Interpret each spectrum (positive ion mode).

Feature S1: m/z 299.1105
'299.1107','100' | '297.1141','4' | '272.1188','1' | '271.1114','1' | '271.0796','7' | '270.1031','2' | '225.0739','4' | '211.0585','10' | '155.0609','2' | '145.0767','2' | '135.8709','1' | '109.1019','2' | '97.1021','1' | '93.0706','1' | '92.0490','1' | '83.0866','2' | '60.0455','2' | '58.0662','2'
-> [M+Na]+ of C12H20O7, probably Triethyl citrate, CCOC(=O)CC(O)(CC(=O)OCC)C(=O)OCC. Estimated probability 0.90. RT = 698 s.
Structure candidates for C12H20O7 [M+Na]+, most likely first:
  Triethyl citrate, CCOC(=O)CC(O)(CC(=O)OCC)C(=O)OCC 90%
  none of these 10%
Peak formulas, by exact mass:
  m/z 299.1107 C12H20NaO7+ precursor
  m/z 271.0796 C10H16NaO7+ (loss of C2H4)
  m/z 225.0739 C9H14NaO5+ (loss of C3H6O2)
  m/z 211.0585 C8H12NaO5+ (loss of C4H8O2)
  m/z 109.1019 C8H13+ (loss of C4H7NaO7)
  m/z 97.1021 C7H13+
  m/z 93.0706 C7H9+
  m/z 83.0866 C6H11+

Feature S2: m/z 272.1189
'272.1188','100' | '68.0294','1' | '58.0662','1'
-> Composition C18H14N3+; not identified further. A better scan would help confirm this. RT = 705 s

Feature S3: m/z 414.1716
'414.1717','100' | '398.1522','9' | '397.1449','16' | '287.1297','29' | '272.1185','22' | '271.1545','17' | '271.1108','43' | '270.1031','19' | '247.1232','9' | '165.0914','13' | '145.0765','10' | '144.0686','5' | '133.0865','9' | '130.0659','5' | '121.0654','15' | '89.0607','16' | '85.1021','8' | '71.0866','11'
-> Neutral losses: NH3 to 397.1449. Small ions: 145.0765 C9H9N2+, 133.0865 C6H13O3+, 130.0659 C9H8N+, 121.0654 C8H9O+. Possible markers: 133.0865 (polyethylene glycol unit). RT = 707 s

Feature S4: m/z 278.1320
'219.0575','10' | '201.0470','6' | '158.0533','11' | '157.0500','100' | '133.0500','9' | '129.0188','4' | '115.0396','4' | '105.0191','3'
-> [M+H]+ of C12H20O7, probably Triethyl citrate, CCOC(=O)CC(O)(CC(=O)OCC)C(=O)OCC. Class: Carboxylic acids and derivatives. What was isolated is the M+1 isotope of that ion. Estimated probability 0.84. RT = 710 s

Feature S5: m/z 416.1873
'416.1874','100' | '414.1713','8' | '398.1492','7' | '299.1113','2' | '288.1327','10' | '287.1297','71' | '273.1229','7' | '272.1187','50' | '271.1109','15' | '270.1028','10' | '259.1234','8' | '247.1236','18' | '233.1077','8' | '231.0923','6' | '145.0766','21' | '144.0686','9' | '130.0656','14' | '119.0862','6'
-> Small ions: 145.0766 C9H9N2+, 130.0656 C9H8N+, 119.0862 C9H11+. Possible markers: 130.0656 (indole methylene). RT = 721 s

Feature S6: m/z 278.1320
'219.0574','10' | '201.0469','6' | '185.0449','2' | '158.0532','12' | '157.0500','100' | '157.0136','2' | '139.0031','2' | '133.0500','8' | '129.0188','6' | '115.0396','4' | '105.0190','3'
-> [M+H]+ of C12H20O7, probably Triethyl citrate, CCOC(=O)CC(O)(CC(=O)OCC)C(=O)OCC. Class: Carboxylic acids and derivatives. What was isolated is the M+1 isotope of that ion. Estimated probability 0.86. RT = 733 s

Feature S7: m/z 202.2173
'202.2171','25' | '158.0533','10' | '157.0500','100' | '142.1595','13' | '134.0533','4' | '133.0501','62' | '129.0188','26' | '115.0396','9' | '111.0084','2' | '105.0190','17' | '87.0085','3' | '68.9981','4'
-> Ion formula probably C12H28NO+. This spectrum alone may not be enough to confirm it. Some main peaks are unassigned, so the spectrum may be mixed. RT = 737 s

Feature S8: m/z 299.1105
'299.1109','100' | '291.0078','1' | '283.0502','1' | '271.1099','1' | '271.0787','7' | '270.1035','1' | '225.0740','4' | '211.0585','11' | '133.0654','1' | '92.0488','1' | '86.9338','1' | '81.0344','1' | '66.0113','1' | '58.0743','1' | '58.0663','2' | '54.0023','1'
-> [M+Na]+ of C12H20O7, probably Triethyl citrate, CCOC(=O)CC(O)(CC(=O)OCC)C(=O)OCC. Class: Carboxylic acids and derivatives. A better scan would help confirm this. Estimated probability 0.89. RT = 740 s.
Structure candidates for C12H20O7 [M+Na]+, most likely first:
  Triethyl citrate, CCOC(=O)CC(O)(CC(=O)OCC)C(=O)OCC 89%
  none of these 11%
Peak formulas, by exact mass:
  m/z 299.1109 C12H20NaO7+ precursor
  m/z 225.0740 C9H14NaO5+ (loss of C3H6O2)
  m/z 211.0585 C8H12NaO5+ (loss of C4H8O2)
  m/z 133.0654 C9H9O+ (loss of C3H11NaO6)
  m/z 81.0344 C5H5O+

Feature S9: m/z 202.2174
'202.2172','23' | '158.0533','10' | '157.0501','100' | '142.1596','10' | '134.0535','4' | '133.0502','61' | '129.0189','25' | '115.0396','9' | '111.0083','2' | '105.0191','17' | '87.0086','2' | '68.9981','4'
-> Ion formula probably C12H28NO+. This spectrum alone may not be enough to confirm it. Some main peaks are unassigned, so the spectrum may be mixed. RT = 779 s

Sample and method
Sample origin: Homo sapiens
MS platform: Q Exactive
This injection: material: cultured cells
Data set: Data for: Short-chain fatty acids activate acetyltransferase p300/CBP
